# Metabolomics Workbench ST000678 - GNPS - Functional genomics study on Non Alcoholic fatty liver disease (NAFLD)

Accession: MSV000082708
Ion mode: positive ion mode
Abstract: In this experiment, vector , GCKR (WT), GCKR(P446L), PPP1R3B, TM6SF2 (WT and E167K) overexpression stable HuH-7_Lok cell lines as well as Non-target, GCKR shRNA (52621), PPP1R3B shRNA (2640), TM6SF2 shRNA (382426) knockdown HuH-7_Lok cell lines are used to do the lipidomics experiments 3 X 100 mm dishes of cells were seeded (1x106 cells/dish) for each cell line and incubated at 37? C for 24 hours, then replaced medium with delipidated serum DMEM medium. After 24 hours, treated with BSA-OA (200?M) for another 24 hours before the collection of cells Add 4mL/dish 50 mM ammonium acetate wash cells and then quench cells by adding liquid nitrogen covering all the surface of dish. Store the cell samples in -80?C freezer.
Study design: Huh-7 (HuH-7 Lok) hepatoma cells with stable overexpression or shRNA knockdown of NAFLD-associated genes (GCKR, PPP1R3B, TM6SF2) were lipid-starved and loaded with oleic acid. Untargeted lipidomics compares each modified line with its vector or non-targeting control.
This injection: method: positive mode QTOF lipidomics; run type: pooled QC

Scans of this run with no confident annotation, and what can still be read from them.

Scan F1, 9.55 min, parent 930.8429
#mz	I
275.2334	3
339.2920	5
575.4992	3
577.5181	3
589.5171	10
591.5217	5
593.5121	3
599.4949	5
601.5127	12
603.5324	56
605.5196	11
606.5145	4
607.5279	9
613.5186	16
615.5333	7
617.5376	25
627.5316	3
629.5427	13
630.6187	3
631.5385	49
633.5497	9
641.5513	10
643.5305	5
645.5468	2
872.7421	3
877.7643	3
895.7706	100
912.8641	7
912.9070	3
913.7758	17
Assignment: Ion formula probably C59H112NO6+.

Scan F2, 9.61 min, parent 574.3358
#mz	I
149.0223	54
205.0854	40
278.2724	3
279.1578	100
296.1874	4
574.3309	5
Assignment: Ranked ion formulas (unconfirmed): C32H48NO8+ (94% of fragment height).

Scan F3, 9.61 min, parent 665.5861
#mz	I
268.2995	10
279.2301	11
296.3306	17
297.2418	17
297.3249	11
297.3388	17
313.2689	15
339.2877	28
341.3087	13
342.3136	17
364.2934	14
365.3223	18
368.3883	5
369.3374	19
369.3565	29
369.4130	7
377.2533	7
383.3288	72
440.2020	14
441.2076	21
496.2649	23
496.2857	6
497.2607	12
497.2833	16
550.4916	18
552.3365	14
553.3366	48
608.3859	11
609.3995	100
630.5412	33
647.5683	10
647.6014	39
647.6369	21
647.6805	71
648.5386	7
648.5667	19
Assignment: Ion formula probably C45H77O3+. This ion alone may not settle the call.
